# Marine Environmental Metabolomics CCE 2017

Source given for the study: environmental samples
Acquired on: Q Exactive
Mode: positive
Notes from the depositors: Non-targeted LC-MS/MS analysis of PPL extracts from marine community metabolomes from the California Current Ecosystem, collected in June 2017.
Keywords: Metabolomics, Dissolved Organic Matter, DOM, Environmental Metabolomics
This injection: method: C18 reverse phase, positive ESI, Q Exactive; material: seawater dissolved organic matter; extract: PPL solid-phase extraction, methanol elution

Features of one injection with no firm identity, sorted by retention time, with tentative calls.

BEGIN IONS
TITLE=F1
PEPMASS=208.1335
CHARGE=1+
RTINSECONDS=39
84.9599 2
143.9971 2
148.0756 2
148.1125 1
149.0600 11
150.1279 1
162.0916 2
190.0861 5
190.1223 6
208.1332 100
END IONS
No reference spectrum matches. Formula: undetermined. Small ions: 150.1279 C10H16N+, 148.1125 C10H14N+.

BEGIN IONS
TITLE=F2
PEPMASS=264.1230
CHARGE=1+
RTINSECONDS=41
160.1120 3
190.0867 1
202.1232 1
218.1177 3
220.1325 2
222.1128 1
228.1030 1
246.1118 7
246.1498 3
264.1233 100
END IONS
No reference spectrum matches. Formula: undetermined. Small ions: 160.1120 C11H14N+.

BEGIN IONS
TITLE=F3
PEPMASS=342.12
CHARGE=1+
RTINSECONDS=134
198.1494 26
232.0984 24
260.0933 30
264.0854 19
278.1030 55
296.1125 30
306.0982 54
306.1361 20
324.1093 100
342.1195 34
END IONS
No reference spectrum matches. Formula: undetermined.

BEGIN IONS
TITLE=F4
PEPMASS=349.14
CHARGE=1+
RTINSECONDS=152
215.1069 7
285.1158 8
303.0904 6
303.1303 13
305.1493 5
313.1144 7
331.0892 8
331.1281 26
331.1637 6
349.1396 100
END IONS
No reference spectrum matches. Formula: undetermined.

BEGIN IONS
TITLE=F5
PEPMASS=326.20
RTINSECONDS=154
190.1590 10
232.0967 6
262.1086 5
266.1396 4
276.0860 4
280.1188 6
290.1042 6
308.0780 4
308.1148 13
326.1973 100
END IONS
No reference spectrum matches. Formula: undetermined.

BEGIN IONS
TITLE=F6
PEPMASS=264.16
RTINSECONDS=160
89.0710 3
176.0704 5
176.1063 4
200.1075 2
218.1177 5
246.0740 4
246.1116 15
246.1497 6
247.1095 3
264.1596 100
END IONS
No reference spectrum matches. Formula: undetermined. Small ions: 89.0710 C3H9N2O+.

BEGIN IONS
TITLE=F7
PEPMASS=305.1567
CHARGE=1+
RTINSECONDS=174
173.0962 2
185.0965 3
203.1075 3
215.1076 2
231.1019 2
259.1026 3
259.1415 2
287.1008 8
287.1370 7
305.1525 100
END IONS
Likely calcium adduct ion: CaC12H29N2O2S+. Estimated probability 0.62.

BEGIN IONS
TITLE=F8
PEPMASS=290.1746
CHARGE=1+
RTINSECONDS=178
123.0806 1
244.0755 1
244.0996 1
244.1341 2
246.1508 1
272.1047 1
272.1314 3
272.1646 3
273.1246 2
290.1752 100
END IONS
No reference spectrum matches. Formula: undetermined. Small ions: 123.0806 C8H11O+.

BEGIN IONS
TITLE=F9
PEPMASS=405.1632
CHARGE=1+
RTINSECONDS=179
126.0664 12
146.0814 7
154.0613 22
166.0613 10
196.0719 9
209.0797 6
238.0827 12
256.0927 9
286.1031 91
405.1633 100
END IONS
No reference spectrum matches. Formula: undetermined. Small ions: 154.0613 C6H8N3O2+, 146.0814 C6H12NO3+, 126.0664 C5H8N3O+.

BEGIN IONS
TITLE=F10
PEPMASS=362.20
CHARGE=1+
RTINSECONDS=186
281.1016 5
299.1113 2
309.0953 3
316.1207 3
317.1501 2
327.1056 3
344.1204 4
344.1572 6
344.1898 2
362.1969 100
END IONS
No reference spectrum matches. Formula: undetermined.

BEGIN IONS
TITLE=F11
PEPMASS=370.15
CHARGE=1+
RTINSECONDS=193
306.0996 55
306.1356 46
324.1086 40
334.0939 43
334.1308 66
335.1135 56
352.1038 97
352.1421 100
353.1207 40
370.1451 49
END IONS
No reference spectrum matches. Formula: undetermined.

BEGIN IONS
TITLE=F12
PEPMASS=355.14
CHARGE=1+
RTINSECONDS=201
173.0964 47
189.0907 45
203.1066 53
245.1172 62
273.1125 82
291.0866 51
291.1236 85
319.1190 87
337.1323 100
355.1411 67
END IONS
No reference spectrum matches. Formula: undetermined.

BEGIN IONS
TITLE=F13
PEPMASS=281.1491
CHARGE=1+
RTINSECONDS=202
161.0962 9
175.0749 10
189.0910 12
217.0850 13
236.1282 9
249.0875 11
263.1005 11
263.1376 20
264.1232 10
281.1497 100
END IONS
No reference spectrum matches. Formula: undetermined.

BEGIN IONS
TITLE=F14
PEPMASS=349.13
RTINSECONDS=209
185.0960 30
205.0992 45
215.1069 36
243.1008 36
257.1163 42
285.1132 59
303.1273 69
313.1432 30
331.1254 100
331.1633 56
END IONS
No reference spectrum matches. Formula: undetermined.

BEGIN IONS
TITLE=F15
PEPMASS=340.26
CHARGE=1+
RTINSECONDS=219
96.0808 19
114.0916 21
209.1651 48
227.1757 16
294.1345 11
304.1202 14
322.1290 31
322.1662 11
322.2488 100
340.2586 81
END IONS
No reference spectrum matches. Formula: undetermined. Small ions: 114.0916 C6H12NO+, 96.0808 C6H10N+.

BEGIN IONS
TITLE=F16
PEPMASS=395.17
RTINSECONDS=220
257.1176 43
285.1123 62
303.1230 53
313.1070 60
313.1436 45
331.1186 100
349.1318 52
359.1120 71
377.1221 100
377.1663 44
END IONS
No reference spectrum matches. Formula: undetermined.

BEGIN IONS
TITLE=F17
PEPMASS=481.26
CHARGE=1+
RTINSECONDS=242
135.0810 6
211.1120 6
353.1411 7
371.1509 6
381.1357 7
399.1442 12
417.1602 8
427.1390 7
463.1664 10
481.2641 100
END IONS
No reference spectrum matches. Formula: undetermined. Small ions: 135.0810 C9H11O+.

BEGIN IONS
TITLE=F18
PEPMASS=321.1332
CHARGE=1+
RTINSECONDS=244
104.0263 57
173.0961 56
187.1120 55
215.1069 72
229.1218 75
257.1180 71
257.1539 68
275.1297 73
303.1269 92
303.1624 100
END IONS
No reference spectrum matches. Formula: undetermined.

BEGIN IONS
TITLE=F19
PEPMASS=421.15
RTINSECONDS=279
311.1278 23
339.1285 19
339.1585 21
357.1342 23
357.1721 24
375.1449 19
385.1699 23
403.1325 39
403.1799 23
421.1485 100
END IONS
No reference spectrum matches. Formula: undetermined.

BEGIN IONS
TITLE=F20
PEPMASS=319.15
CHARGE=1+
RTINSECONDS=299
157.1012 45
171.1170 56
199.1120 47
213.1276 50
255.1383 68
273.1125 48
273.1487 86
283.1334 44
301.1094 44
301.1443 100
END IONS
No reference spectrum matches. Formula: undetermined.

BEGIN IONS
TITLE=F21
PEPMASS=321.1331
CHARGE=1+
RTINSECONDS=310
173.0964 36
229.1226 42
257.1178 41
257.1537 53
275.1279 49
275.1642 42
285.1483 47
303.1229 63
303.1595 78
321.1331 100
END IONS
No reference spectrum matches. Formula: undetermined.

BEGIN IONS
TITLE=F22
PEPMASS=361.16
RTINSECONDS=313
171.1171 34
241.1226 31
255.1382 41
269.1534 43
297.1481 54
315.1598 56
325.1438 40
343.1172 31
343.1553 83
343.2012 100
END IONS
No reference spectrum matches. Formula: undetermined. Small ions: 171.1171 C13H15+.

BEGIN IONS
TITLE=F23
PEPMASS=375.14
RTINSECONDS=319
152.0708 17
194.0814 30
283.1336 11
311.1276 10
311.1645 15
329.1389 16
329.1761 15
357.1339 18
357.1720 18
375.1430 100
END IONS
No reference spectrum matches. Formula: undetermined. Small ions: 152.0708 C8H10NO2+.

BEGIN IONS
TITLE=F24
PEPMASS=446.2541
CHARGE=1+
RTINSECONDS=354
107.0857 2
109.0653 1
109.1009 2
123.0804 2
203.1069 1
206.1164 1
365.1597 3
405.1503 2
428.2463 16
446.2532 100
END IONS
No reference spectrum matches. Formula: undetermined. Small ions: 123.0804 C8H11O+, 109.1009 C8H13+, 109.0653 C7H9O+, 107.0857 C8H11+.

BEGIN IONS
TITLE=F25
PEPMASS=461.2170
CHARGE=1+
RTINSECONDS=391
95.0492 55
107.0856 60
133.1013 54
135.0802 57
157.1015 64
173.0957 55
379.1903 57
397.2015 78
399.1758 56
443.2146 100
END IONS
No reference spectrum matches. Formula: undetermined. Small ions: 133.1013 C10H13+, 107.0856 C8H11+, 95.0492 C6H7O+.

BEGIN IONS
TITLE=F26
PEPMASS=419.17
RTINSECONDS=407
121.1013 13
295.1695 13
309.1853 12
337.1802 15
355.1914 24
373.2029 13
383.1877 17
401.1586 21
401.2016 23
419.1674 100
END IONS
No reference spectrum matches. Formula: undetermined. Small ions: 121.1013 C9H13+.

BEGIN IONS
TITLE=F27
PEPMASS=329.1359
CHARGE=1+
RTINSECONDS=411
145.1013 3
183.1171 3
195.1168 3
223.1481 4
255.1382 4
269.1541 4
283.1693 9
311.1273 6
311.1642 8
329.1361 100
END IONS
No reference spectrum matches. Formula: undetermined.

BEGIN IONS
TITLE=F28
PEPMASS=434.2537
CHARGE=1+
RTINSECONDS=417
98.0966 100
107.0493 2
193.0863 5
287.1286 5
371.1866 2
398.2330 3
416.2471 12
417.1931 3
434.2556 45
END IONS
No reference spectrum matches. Formula: undetermined. Small ions: 98.0966 C6H12N+.

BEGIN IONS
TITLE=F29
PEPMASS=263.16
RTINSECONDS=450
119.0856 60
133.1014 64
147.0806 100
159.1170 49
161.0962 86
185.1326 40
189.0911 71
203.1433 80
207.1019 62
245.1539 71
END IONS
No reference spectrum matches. Formula: undetermined.

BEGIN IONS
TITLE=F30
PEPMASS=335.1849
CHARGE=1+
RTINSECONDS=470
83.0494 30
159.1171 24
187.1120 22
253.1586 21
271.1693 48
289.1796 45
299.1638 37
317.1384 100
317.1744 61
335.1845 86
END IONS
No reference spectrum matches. Formula: undetermined. Small ions: 159.1171 C12H15+, 83.0494 C5H7O+.

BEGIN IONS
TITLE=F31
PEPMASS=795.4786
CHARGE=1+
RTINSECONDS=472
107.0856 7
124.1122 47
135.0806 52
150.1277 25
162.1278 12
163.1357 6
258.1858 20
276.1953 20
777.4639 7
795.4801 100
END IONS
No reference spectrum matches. Formula: undetermined. Small ions: 162.1278 C11H16N+, 150.1277 C10H16N+, 135.0806 C9H11O+, 124.1122 C8H14N+, 107.0856 C8H11+.

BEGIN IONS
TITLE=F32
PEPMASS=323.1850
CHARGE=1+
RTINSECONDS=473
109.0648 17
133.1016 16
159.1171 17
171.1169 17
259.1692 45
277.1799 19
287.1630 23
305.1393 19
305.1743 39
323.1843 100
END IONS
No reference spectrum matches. Formula: undetermined. Small ions: 171.1169 C13H15+, 159.1171 C12H15+, 133.1016 C10H13+, 109.0648 C7H9O+.

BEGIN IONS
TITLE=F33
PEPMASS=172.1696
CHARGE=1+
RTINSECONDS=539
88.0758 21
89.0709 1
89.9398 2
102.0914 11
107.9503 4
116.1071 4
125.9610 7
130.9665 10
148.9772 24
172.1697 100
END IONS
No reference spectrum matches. Formula: undetermined. Small ions: 116.1071 C6H14NO+, 102.0914 C5H12NO+, 88.0758 C4H10NO+.

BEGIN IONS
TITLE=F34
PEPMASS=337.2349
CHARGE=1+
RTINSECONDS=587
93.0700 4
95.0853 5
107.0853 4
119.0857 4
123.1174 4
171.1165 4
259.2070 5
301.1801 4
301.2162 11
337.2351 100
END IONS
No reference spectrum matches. Formula: undetermined. Small ions: 123.1174 C9H15+, 119.0857 C9H11+, 107.0853 C8H11+, 95.0853 C7H11+, 93.0700 C7H9+.
